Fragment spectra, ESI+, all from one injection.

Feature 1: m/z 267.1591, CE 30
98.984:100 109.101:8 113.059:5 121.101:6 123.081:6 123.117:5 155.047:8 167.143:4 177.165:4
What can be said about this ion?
The ion is C15H23O4+. This scan alone may not settle the call. Much of the strong signal is not assigned to this ion. The spectrum may be mixed. It comes off at 114 s.

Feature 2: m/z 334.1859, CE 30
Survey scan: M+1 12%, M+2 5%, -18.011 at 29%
75.969:15 97.065:55[C6H9O+] 99.044:27[C5H7O2+] 101.060:36[C5H9O2+] 109.065:21[C7H9O+] 111.081:20[C7H11O+] 113.060:30[C6H9O2+] 120.057:100[C8H8O+•] 123.117:30[C9H15+] 131.070:18[C6H11O3+] 286.913:15
What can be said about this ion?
Ion C15H28NO7+, likely [M+NH4]+ of C15H24O7; structure open. This scan alone may not settle the call. Estimated probability 0.75. It comes off at 114 s.

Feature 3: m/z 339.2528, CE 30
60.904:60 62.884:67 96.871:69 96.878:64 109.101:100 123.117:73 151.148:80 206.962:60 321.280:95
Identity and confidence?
Tentative composition C20H35O4+. Much of the strong signal is not assigned to this ion. The spectrum may be mixed. It comes off at 113 s.

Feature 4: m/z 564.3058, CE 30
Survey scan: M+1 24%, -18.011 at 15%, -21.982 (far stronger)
86.096:14[C5H12N+] 88.112:8[C5H14N+] 104.107:71[C5H14NO+] 146.981:16[C2H5NaO4P+] 193.046:5 225.080:4 343.280:4 505.232:100[C25H39NaO7P+ (C3H9N lost)] 538.500:6 564.311:5[precursor]
What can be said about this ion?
Tentatively the lipid LPC 20:5 (C28H48NO7P, [M+Na]+). Estimated probability 0.66. It comes off at 114 s.

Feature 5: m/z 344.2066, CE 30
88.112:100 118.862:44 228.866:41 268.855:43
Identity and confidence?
Tentative composition C17H30NO6+. This ion alone may not settle the call. Much of the strong signal is not assigned to this ion. The spectrum may be mixed. It comes off at 113 s.

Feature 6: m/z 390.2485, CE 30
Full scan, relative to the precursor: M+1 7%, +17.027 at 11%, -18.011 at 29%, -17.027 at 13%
88.112:100[C5H14N+] 149.023:68[C8H5O3+] 169.086:66[C9H13O3+] 375.772:43
Annotation?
Tentative composition C19H36NO7+. This scan alone may not settle the call. Estimated probability 0.74. It comes off at 114 s.

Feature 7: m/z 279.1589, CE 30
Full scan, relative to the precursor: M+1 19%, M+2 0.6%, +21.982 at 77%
149.023:100[C8H5O3+]
What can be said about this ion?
Tentatively Dibutyl phthalate, CCCCOC(=O)c1ccccc1C(=O)OCCCC or a related isomer (C16H22O4, [M+H]+). Estimated probability 0.54. It comes off at 114 s.
Chance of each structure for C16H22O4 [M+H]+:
  0.32 Dibutyl phthalate, CCCCOC(=O)c1ccccc1C(=O)OCCCC
  0.08 Butyl isobutyl phthalate, CCCCOC(=O)c1ccccc1C(=O)OCC(C)C
  0.06 Octyl hydrogen phthalate, CCCCCCCCOC(=O)c1ccccc1C(=O)O
  0.04 Diisobutyl phthalate, CC(C)COC(=O)c1ccccc1C(=O)OCC(C)C
  0.50 something else

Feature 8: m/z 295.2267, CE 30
109.101:62[C8H13+] 121.102:43 123.080:100[C8H11O+] 124.968:45 125.060:39[C7H9O2+] 149.132:47[C11H17+]
Best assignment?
Tentative composition C18H31O3+. Estimated probability 0.64. The spectrum may be mixed. It comes off at 114 s.
Chance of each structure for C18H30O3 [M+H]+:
  0.12 13-[(2S)-2-methyl-5-oxo-2H-furan-4-yl]tridecanal, CC1C=C(CCCCCCCCCCCCC=O)C(=O)O1
  0.04 1-adamantylmethoxymethyl 2,2-dimethylbutanoate, CCC(C)(C)C(=O)OCOCC12CC3CC(CC(C3)C1)C2
  0.84 something else

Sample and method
Organism: Caenorhabditis elegans
MS platform: Thermo Orbitrap ID-X Tribrid
Genotype: osm-8(dr170) mutant
Material: whole worms (day 1 adults)
Medium: NGM plates with OP50, 51 mM NaCl
Time: day 1 adult
Method: positive mode lipidomics, C18
Run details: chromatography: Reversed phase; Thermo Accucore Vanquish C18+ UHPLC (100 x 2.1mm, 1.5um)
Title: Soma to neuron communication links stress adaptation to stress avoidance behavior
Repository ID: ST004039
